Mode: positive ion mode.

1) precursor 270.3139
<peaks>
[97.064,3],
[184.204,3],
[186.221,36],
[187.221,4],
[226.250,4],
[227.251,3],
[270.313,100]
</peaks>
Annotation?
Composition C18H40N+; not identified further. This scan alone may not settle the call. Observed at 9.4 min.
Peak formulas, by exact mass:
  186.221 = C12H28N+ (loss of C6H12)
  270.313 = C18H40N+ precursor

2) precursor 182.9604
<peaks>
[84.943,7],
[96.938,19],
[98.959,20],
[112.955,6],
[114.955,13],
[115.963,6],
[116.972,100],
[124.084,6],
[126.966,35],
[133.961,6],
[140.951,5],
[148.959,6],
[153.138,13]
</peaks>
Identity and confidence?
Reads as inorganic or metal-containing ion. Observed at 9.6 min.

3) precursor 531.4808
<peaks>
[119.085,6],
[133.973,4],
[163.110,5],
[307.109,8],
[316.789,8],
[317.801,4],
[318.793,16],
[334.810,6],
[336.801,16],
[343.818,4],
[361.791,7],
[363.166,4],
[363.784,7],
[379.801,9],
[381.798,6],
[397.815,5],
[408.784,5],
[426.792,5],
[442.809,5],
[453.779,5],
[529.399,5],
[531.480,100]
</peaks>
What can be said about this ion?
Composition C32H64N2NaO2+; not identified further. This ion alone may not settle the call. Observed at 10.6 min.

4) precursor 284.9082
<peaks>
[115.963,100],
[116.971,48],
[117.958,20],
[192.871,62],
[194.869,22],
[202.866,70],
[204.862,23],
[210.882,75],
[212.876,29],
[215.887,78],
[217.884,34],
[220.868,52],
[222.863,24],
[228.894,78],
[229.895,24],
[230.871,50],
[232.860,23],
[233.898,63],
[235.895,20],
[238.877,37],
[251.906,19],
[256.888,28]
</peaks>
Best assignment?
Reads as inorganic or metal-containing ion. Observed at 10.4 min.

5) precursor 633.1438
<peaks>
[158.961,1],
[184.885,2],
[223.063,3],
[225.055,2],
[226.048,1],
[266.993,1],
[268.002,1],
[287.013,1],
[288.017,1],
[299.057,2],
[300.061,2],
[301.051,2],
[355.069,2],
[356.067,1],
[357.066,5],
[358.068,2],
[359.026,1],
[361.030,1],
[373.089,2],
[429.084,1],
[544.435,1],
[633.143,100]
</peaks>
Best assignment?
Tentative composition C27H30NaO16+. Observed at 9.0 min.
Peak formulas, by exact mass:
  225.055 = C14H9O3+
  355.069 = C8H19O15+
  359.026 = C13H11O12+
  361.030 = C18H10NaO7+
  633.143 = C27H30NaO16+ precursor

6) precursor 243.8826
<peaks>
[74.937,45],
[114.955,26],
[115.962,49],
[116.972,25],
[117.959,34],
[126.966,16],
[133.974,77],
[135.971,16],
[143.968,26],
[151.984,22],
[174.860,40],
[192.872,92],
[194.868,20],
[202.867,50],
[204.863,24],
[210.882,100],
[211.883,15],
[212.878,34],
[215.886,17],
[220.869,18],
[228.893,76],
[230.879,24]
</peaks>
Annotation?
Reads as inorganic or metal-containing ion. Observed at 10.7 min.

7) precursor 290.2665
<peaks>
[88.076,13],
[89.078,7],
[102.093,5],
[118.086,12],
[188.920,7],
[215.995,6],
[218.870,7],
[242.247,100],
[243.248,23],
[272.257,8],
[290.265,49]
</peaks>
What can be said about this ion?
Likely formula C16H35NO3 ([M+H]+, ion C16H36NO3+). Likely class: Organonitrogen compounds. Observed at 5.3 min.
Structure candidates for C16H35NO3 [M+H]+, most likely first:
  0.46 N,N-bis(2-hydroxyethyl)dodecan-1-amine oxide, CCCCCCCCCCCC[N+]([O-])(CCO)CCO
  0.54 other
Peak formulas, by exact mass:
  88.076 = C4H10NO+
  102.093 = C5H12NO+
  118.086 = C5H12NO2+
  242.247 = C15H32NO+ (loss of CH4O2)
  272.257 = C16H34NO2+ (loss of H2O)
  290.265 = C16H36NO3+ precursor

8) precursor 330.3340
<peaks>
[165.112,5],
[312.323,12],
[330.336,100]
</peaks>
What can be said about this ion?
Composition C20H44NO2+; not identified further. This scan alone may not settle the call. Observed at 6.6 min.

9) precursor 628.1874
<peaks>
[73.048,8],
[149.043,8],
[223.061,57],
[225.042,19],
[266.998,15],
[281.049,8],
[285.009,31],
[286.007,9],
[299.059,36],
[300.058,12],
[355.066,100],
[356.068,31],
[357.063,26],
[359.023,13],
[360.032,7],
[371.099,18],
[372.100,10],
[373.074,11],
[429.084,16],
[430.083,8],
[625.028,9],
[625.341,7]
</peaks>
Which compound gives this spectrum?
Reads as siloxane background ion. Observed at 9.1 min.

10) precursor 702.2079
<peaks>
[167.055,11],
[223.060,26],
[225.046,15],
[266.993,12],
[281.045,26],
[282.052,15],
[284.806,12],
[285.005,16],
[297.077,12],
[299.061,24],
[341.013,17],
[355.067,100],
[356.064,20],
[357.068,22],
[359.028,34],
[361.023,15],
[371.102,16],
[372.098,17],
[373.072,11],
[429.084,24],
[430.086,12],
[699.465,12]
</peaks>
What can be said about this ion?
Reads as siloxane background ion. Observed at 9.6 min.

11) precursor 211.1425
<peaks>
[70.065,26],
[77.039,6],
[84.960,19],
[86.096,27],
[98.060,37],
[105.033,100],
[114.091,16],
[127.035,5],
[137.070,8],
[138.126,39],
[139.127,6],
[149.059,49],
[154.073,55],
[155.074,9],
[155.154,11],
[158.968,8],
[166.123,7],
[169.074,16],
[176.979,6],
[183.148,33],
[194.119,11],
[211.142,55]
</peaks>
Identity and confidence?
Tentative composition C11H19N2O2+. Observed at 3.8 min.
Peak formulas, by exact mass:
  70.065 = C4H8N+
  77.039 = C6H5+
  86.096 = C5H12N+
  98.060 = C5H8NO+
  105.033 = C7H5O+
  114.091 = C6H12NO+ (loss of C5H7NO)
  137.070 = C7H9N2O+ (loss of C4H10O)
  155.154 = C9H19N2+ (loss of C2O2)
  166.123 = C10H16NO+ (loss of CH3NO)
  183.148 = C10H19N2O+ (loss of CO)
  194.119 = C11H16NO2+ (loss of NH3)
  211.142 = C11H19N2O2+ precursor

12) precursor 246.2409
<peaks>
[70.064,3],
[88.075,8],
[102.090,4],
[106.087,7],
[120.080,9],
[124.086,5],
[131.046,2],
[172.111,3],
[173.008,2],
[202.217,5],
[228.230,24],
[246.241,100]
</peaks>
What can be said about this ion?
Composition C14H32NO2+; not identified further. Observed at 4.6 min.

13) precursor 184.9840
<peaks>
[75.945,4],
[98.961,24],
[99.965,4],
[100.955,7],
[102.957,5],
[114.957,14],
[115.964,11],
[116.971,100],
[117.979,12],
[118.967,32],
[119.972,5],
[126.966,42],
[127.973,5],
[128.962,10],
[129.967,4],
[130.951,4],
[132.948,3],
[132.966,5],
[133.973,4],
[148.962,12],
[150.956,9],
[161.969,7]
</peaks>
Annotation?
Reads as inorganic or metal-containing ion. Observed at 10.7 min.

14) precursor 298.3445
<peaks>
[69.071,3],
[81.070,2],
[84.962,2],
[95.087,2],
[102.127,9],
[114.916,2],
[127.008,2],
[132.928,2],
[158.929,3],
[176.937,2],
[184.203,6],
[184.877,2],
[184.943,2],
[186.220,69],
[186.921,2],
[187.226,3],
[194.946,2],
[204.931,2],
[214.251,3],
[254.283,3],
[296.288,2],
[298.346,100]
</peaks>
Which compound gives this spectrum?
Composition C20H44N+; not identified further. Likely class: Organonitrogen compounds. This scan alone may not settle the call. Observed at 6.6 min.
Peak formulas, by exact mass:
  102.127 = C6H16N+
  186.220 = C12H28N+
  214.251 = C14H32N+ (loss of C6H12)
  254.283 = C17H36N+ (loss of C3H8)
  298.346 = C20H44N+ precursor

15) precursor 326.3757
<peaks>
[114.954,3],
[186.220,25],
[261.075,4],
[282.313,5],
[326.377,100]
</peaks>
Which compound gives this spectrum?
[M]+ of C22H48N; a weak lead is Didecyl-dimethylammonium, CCCCCCCCCC[N+](C)(C)CCCCCCCCCC or something close to it. Observed at 7.6 min.
Structure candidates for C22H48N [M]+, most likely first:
  0.63 Didecyl-dimethylammonium, CCCCCCCCCC[N+](C)(C)CCCCCCCCCC
  0.37 other
Peak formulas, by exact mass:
  186.220 = C12H28N+
  326.377 = C22H48N+ precursor

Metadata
Mass spectrometer: maXis
Sample metadata: run type: blank; method: C18 RP-UHPLC, Bruker maXis Impact
Data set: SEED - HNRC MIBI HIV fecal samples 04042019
Keywords: CMI, SEED, HIV, fecal, Human
